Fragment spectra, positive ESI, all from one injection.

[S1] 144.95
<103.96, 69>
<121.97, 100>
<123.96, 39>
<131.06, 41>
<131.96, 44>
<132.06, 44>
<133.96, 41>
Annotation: Reads as inorganic or metal-containing ion. (p = 0.80). RT = 548 s

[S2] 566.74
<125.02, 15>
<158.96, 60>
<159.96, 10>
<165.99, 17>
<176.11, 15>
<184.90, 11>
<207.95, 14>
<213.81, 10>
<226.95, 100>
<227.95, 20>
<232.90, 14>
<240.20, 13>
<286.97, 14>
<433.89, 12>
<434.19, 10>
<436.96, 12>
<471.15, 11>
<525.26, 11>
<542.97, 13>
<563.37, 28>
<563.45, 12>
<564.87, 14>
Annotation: Reads as inorganic or metal-containing ion. (p = 0.65). RT = 548 s

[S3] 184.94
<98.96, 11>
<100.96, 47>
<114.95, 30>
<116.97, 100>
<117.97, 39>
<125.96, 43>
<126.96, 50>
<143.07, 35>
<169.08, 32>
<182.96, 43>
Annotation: Reads as inorganic or metal-containing ion. (p = 0.65). RT = 560 s

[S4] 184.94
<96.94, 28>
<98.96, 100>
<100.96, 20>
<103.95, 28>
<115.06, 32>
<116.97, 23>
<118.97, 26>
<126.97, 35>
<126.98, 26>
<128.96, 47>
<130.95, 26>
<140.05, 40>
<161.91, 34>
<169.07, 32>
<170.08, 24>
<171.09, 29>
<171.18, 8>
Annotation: Reads as inorganic or metal-containing ion. (p = 0.65). RT = 563 s

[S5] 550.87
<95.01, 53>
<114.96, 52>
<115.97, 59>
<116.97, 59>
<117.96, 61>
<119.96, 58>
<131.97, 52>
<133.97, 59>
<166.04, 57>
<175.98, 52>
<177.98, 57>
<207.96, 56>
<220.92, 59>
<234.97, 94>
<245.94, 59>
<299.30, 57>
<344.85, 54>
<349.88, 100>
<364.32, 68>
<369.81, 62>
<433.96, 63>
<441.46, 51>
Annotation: Reads as inorganic or metal-containing ion. (p = 0.65). RT = 564 s

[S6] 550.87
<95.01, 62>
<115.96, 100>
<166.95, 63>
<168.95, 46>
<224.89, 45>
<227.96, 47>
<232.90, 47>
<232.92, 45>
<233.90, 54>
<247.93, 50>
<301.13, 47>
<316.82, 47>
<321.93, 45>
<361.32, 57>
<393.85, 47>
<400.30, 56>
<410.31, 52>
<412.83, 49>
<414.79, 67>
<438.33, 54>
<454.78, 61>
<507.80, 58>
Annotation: Reads as inorganic or metal-containing ion. (p = 0.65). RT = 565 s

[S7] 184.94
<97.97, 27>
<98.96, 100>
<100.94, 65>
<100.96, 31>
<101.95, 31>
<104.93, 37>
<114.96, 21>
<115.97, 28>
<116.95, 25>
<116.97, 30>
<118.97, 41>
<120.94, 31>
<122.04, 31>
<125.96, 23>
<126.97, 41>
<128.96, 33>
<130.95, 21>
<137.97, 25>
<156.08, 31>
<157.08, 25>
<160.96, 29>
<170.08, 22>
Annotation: Reads as inorganic or metal-containing ion. (p = 0.65). RT = 566 s

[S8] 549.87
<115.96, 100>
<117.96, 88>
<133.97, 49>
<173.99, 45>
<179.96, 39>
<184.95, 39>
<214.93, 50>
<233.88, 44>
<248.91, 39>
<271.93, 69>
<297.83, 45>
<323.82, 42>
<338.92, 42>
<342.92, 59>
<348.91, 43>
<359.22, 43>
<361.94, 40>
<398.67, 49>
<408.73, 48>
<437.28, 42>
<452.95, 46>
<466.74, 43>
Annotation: Reads as inorganic or metal-containing ion. (p = 0.65). RT = 573 s

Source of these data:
Acquired on: maXis
Study design: A library of natural product phytochemical standards was analysed by LC-MS/MS to build spectral library entries. Each well holds a pooled mixture of compounds from one library plate row, with no biological comparison.
Sample metadata: run type: standard; method: Bruker maXis qTOF, C18, positive ESI, data-dependent MS/MS; material: Cyclo(tryptophyltryptophyl); extract: methanol
Study: Pretwick Phytochemical Library (NIH)
